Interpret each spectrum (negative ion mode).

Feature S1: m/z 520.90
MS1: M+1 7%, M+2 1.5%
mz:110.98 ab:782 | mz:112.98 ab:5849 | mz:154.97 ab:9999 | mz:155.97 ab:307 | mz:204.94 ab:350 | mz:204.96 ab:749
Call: Likely inorganic or metal-containing ion. This scan alone may not settle the call. (p = 0.78). It comes off at 67 s. CE 39.

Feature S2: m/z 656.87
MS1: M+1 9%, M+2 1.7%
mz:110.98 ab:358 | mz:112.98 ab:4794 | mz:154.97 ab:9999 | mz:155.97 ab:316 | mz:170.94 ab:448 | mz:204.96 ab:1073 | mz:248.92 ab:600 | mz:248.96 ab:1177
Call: Likely inorganic or metal-containing ion. This scan alone may not settle the call. (p = 0.78). It comes off at 67 s. CE 50.

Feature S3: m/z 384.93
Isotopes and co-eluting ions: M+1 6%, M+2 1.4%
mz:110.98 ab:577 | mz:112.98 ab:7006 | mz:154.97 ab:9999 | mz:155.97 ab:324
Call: Likely inorganic or metal-containing ion. This scan alone may not settle the call. (p = 0.78). It comes off at 67 s. CE 28.

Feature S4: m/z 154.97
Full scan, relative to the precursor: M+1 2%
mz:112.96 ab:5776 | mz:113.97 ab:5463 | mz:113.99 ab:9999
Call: Likely inorganic or metal-containing ion. This scan alone may not settle the call. (p = 0.77). It comes off at 68 s. CE 10.

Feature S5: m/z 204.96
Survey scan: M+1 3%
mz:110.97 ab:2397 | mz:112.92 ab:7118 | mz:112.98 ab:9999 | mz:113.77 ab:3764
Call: Ion formula probably C2H7O7P2-. This scan alone may not settle the call. It comes off at 68 s. CE 14.

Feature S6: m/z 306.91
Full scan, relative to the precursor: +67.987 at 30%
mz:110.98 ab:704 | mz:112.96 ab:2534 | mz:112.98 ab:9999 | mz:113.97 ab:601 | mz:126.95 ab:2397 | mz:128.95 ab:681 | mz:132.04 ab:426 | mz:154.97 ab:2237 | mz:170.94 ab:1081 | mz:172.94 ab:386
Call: Likely inorganic or metal-containing ion. This scan alone may not settle the call. (p = 0.78). It comes off at 68 s. CE 22.

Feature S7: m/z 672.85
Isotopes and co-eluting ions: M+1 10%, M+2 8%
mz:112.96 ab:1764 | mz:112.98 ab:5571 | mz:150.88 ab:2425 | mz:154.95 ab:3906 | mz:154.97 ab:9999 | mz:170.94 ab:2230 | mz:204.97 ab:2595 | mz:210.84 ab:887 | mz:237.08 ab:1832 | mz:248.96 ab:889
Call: Likely inorganic or metal-containing ion. This scan alone may not settle the call. (p = 0.78). It comes off at 72 s. CE 51.

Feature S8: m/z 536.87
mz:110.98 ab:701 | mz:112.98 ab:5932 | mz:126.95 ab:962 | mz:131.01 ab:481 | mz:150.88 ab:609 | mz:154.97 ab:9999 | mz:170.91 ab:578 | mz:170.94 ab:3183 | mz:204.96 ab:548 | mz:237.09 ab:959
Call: Likely inorganic or metal-containing ion. This scan alone may not settle the call. (p = 0.77). It comes off at 72 s. CE 40.

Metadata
Organism or sample type: Homo sapiens
Instrument: Agilent 6550 QTOF
Material: follicular fluid
Method: RPLC negative mode
This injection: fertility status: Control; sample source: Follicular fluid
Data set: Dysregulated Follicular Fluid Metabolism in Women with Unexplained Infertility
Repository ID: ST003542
